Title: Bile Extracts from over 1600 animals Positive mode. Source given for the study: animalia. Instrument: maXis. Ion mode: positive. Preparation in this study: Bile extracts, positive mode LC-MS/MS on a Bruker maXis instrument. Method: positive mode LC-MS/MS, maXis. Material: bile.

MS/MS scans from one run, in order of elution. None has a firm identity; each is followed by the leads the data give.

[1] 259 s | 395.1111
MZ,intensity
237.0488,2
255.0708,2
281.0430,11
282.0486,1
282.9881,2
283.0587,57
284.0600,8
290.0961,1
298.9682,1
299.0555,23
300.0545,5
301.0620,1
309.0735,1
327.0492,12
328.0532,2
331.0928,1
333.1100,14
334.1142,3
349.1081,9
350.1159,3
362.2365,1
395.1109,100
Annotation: Best ion formula, uncertain: C22H19O7+.
Annotated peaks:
- 395.1109 = precursor
- 349.1081 = C21H17O5+ loss of CH2O2
- 333.1100 = C21H17O4+ loss of CH2O3
- 327.0492 = C17H11O7+ loss of C5H8
- 299.0555 = C16H11O6+ loss of C6H8O
- 283.0587 = C16H11O5+
- 281.0430 = C16H9O5+

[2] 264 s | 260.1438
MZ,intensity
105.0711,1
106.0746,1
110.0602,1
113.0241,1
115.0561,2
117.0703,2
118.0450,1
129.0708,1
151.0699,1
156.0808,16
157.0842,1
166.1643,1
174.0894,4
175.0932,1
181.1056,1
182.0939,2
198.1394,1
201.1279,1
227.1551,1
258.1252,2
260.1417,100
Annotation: Fragments with one fitting formula: 156.0808 C11H10N+. Formula: undetermined. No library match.

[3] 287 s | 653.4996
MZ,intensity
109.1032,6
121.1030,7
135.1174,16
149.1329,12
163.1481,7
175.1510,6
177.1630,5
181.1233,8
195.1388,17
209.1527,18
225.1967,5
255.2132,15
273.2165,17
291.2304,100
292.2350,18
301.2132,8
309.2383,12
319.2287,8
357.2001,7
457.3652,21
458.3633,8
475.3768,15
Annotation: Fragments with one fitting formula: 163.1481 C12H19+, 149.1329 C11H17+, 135.1174 C10H15+. Formula: undetermined. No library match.
